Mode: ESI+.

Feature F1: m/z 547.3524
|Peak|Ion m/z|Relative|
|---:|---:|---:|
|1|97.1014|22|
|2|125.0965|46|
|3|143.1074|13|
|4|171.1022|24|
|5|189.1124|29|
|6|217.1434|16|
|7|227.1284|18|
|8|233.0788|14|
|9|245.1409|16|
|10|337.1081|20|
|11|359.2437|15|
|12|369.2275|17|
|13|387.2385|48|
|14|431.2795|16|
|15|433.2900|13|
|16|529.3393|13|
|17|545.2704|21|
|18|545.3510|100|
By mass alone: 143.1074 C8H15O2+, 97.1014 C7H13+. It comes off at 335 s.

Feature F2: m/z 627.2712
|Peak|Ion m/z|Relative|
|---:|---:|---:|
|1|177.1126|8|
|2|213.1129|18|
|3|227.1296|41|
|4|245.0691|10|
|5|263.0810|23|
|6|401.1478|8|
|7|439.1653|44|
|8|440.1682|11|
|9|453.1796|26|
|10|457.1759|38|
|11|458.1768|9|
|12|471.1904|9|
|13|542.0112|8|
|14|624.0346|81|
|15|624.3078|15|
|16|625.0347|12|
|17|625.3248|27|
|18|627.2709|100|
Unknown. It comes off at 335 s.

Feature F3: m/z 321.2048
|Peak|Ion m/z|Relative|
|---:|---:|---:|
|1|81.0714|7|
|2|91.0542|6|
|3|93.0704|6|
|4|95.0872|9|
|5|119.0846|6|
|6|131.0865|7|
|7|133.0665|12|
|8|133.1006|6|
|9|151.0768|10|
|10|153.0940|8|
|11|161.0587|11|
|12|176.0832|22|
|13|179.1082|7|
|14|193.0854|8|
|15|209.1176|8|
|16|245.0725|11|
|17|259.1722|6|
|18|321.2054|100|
By mass alone: 93.0704 C7H9+, 91.0542 C7H7+. It comes off at 350 s.

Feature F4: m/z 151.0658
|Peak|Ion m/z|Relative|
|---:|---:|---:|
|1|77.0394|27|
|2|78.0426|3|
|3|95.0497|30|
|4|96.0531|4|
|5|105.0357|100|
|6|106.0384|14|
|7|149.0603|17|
No annotation. It comes off at 358 s.

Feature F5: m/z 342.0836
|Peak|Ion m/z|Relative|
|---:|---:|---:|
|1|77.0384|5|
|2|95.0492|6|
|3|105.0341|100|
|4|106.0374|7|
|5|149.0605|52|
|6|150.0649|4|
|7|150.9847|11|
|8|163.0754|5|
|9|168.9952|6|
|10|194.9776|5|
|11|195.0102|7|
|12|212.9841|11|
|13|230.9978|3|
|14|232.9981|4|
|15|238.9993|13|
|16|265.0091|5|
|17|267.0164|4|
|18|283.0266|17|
Ranked ion formulas (unconfirmed): C9H23NNaO7P2+ (score 0.23, explains 76%); C9H21NNaO9S+ (score 0.17, explains 72%). It comes off at 359 s.

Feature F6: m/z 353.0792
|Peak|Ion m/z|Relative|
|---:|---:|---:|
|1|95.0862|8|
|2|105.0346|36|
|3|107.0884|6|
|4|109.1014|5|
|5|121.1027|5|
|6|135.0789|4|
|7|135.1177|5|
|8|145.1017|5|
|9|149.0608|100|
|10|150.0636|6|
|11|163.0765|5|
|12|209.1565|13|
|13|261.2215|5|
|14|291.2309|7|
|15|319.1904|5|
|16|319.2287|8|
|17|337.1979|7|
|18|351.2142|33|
Likely Diethylene glycol dibenzoate, O=C(OCCOCCOC(=O)c1ccccc1)c1ccccc1 (C18H18O5, [M+K]+). A better scan would help confirm this. Estimated probability 0.81. It comes off at 361 s.
Possible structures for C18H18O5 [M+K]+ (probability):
  0.81 Diethylene glycol dibenzoate, O=C(OCCOCCOC(=O)c1ccccc1)c1ccccc1
  0.19 not listed
Peak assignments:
  95.0862 C7H11+
  105.0346 C7H5O+ benzoyl
  109.1014 C8H13+
  135.1177 C10H15+
  145.1017 C11H13+
  149.0608 C9H9O2+
  163.0765 C10H11O2+

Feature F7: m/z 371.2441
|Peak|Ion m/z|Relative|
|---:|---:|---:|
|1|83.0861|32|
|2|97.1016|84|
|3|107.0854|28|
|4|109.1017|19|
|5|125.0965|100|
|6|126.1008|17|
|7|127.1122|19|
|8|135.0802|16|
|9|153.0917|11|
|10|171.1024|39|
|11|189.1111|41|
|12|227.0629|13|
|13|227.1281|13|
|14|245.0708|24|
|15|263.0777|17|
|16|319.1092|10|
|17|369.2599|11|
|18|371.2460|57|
Ion formula probably C20H35O6+. Estimated probability 0.88. It comes off at 365 s.
Peak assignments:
  83.0861 C6H11+
  97.1016 C7H13+
  107.0854 C8H11+
  109.1017 C8H13+
  125.0965 C8H13O+
  127.1122 C8H15O+
  135.0802 C9H11O+
  153.0917 C9H13O2+
  171.1024 C9H15O3+
  227.1281 C12H19O4+
  371.2460 C20H35O6+ (precursor)

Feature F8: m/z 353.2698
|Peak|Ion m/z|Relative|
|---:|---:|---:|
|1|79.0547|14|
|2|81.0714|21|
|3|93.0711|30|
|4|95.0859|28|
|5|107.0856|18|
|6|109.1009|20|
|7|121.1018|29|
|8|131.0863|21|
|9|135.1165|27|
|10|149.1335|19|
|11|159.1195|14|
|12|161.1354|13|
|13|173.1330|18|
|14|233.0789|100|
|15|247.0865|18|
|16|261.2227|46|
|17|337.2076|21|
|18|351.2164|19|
Ion C21H37O4+, likely [M+H]+ of C21H36O4; structure open. Estimated probability 0.98. It comes off at 369 s.
Peak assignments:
  79.0547 C6H7+
  93.0711 C7H9+
  95.0859 C7H11+
  107.0856 C8H11+
  109.1009 C8H13+
  121.1018 C9H13+
  131.0863 C10H11+
  135.1165 C10H15+
  149.1335 C11H17+
  173.1330 C13H17+
  261.2227 C18H29O+ (C3H8O3 lost)

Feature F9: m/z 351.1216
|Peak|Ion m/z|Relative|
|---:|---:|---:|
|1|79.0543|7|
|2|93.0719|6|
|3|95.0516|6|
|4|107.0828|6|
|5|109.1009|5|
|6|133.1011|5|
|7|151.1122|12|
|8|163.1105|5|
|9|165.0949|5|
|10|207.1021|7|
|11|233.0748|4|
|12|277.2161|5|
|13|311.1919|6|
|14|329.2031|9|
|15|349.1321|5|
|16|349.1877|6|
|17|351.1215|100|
The ion is C19H20NaO5+. Another ion of the same compound would help confirm this. It comes off at 378 s.

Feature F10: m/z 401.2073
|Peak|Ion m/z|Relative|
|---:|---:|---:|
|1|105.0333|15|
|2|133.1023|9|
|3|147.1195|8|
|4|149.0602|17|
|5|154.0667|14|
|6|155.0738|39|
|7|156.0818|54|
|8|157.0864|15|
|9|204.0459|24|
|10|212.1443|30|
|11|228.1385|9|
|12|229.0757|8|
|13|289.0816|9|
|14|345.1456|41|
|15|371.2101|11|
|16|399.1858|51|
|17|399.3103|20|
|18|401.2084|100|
Neutral losses: C4H8 to 345.1456. By mass alone: 156.0818 C11H10N+, 133.1023 C10H13+. It comes off at 379 s.

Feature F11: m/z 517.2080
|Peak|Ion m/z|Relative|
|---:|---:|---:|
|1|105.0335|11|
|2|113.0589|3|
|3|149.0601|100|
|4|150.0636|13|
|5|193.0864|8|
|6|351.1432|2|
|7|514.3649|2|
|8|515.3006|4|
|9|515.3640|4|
Ion C27H33O10+, likely [M+H]+ of C27H32O10; structure open. Estimated probability 0.70. It comes off at 384 s.
Possible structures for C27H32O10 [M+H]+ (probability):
  0.15 O=C(CCCC(=O)OCCOCCOC(=O)c1ccccc1)OCCOCCOC(=O)c1ccccc1 (in silico)
  0.03 CC(C)(C(=O)OCCOCCOC(=O)c1ccccc1)C(=O)OCCOCCOC(=O)c1ccccc1 (in silico)
  0.82 not listed
Peak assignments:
  105.0335 C7H5O+
  149.0601 C9H9O2+
  193.0864 C11H13O3+

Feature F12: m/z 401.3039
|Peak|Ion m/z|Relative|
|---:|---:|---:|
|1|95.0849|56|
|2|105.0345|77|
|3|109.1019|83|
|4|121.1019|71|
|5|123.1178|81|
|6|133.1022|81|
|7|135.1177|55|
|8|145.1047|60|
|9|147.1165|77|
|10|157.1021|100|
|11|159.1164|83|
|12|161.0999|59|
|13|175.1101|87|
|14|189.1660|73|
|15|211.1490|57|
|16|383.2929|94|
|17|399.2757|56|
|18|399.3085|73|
Ion formula probably C26H41O3+. Estimated probability 0.66. It comes off at 392 s.
Peak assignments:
  95.0849 C7H11+
  105.0345 C7H5O+
  109.1019 C8H13+
  121.1019 C9H13+
  123.1178 C9H15+
  133.1022 C10H13+
  135.1177 C10H15+
  147.1165 C11H15+
  157.1021 C12H13+
  211.1490 C16H19+

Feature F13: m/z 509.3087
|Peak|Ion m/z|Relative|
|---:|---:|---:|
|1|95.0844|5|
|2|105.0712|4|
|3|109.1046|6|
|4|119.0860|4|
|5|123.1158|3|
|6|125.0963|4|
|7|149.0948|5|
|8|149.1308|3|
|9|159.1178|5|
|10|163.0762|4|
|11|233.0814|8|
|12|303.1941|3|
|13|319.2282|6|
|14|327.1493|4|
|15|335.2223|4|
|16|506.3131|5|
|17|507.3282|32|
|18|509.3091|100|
By mass alone: 159.1178 C12H15+, 119.0860 C9H11+. It comes off at 394 s.

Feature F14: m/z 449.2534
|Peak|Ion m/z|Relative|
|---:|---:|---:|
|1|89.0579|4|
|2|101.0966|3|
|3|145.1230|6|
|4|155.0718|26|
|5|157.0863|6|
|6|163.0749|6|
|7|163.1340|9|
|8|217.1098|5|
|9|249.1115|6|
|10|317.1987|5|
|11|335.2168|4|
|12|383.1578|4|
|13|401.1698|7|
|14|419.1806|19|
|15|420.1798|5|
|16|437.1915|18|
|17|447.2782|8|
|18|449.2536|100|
By mass alone: 163.1340 C8H19O3+, 145.1230 C8H17O2+, 101.0966 C6H13O+. It comes off at 395 s.

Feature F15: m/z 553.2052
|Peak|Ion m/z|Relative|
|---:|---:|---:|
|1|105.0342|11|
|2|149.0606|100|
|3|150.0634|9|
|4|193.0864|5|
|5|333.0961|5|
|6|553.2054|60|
Tentatively bis[2-(2-benzoyloxyethoxy)ethyl] hexanedioate, O=C(CCCCC(=O)OCCOCCOC(=O)c1ccccc1)OCCOCCOC(=O)c1ccccc1 (C28H34O10, [M+Na]+). Estimated probability 0.52. It comes off at 398 s.
Possible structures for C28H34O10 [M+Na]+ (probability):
  0.52 bis[2-(2-benzoyloxyethoxy)ethyl] hexanedioate, O=C(CCCCC(=O)OCCOCCOC(=O)c1ccccc1)OCCOCCOC(=O)c1ccccc1
  0.48 not listed
Peak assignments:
  105.0342 C7H5O+
  149.0606 C9H9O2+
  193.0864 C11H13O3+
  333.0961 C15H18NaO7+
  553.2054 C28H34NaO10+ (precursor)

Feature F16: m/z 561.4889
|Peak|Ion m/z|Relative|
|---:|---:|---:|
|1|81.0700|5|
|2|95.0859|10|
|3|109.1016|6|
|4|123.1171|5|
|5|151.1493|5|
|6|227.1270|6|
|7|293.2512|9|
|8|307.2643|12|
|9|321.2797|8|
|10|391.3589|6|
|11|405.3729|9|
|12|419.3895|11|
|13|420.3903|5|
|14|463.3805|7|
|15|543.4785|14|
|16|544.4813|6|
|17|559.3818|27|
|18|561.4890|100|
The ion is C36H65O4+. Likely class: Fatty Acyls. Estimated probability 1.00. It comes off at 401 s.
Peak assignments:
  81.0700 C6H9+
  95.0859 C7H11+
  109.1016 C8H13+
  123.1171 C9H15+
  151.1493 C11H19+
  307.2643 C20H35O2+
  321.2797 C21H37O2+
  391.3589 C26H47O2+
  405.3729 C27H49O2+
  419.3895 C28H51O2+
  463.3805 C29H51O4+ (C7H14 lost)
  543.4785 C36H63O3+ (H2O lost)
  561.4890 C36H65O4+ (precursor)

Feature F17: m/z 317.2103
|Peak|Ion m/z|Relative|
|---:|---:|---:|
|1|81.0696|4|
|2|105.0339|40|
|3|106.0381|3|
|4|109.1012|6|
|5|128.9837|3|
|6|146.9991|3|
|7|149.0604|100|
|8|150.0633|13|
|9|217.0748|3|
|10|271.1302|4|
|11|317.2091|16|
By mass alone: 109.1012 C8H13+. Ranked ion formulas (unconfirmed): C20H29O3+ (score 0.24, explains 63%). It comes off at 405 s.

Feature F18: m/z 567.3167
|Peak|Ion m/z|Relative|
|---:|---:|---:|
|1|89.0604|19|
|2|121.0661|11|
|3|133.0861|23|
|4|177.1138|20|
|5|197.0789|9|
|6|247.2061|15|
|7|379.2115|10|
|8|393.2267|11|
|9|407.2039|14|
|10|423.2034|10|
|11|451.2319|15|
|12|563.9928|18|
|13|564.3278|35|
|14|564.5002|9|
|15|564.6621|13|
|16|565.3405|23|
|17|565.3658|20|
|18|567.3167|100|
By mass alone: 121.0661 C8H9O+, 89.0604 C4H9O2+. It comes off at 407 s.

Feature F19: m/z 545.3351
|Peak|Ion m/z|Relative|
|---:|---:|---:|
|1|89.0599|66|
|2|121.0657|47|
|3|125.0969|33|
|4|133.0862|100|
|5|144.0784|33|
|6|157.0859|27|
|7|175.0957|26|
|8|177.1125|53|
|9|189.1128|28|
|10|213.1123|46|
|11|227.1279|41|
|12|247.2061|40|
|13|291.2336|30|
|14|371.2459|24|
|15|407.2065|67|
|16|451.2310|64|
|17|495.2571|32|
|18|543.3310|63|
By mass alone: 125.0969 C8H13O+, 121.0657 C8H9O+, 89.0599 C4H9O2+. It comes off at 407 s.

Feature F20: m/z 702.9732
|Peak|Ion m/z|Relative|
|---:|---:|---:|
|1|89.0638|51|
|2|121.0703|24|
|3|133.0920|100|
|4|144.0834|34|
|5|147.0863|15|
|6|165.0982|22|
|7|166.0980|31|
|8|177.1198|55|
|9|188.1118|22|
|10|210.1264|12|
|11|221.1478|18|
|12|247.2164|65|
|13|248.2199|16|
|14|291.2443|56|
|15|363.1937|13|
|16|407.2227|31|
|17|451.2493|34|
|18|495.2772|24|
By mass alone: 166.0980 C8H12N3O+. It comes off at 413 s.

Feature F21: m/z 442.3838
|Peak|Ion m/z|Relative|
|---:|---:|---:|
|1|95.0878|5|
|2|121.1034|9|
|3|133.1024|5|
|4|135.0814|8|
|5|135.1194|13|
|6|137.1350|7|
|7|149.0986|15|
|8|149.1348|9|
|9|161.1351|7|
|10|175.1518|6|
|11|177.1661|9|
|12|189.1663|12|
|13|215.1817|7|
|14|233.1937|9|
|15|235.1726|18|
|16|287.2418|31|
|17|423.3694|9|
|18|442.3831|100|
By mass alone: 135.0814 C9H11O+, 133.1024 C10H13+. It comes off at 531 s.

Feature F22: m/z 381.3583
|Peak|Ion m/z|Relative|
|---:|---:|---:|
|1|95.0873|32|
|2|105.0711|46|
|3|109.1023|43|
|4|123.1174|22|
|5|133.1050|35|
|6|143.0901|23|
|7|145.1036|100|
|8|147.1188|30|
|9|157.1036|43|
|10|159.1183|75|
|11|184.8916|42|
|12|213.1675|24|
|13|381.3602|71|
By mass alone: 159.1183 C12H15+, 123.1174 C9H15+, 109.1023 C8H13+, 105.0711 C8H9+. It comes off at 535 s.

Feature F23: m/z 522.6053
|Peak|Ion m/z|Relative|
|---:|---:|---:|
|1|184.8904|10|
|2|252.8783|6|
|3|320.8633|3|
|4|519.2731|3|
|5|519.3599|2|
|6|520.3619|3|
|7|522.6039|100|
Likely inorganic or metal-containing ion. Estimated probability 0.80. It comes off at 544 s.

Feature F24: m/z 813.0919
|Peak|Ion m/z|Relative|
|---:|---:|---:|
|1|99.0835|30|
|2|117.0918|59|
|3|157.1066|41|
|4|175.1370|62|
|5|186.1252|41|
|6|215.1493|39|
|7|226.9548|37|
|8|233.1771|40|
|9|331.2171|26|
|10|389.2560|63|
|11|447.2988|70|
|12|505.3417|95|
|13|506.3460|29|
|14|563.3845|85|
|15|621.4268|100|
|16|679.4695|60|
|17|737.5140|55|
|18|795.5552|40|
By mass alone: 117.0918 C6H13O2+. It comes off at 588 s.

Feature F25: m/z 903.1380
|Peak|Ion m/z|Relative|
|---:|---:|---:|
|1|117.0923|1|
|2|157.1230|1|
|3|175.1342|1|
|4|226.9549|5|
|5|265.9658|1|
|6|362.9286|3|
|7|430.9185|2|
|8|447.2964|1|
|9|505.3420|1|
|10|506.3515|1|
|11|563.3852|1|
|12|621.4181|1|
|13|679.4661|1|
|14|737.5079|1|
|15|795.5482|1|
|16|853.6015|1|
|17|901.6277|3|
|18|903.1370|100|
By mass alone: 157.1230 C9H17O2+, 117.0923 C6H13O2+. It comes off at 629 s.

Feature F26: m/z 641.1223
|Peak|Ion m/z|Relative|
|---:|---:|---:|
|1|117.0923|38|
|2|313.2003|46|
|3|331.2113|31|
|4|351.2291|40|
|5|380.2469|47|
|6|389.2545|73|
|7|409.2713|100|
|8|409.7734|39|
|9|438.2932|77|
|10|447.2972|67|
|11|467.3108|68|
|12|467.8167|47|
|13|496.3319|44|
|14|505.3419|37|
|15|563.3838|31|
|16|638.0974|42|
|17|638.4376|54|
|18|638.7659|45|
By mass alone: 117.0923 C6H13O2+. It comes off at 660 s.

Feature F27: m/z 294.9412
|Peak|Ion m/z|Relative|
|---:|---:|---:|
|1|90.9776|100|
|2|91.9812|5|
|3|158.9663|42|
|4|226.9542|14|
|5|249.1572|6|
Likely inorganic or metal-containing ion. Estimated probability 0.80. It comes off at 672 s.

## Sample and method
Organism: Homo sapiens
Acquired on: impact
Study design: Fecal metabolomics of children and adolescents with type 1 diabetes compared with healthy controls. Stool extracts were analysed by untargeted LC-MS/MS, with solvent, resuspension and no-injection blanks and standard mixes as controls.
This injection: material: feces; clinical group: healthy; method: C18 reverse phase, positive ESI, Bruker Maxis Impact; extract: methanol-water (1:1)
Project: SEED Grants - - Fecal
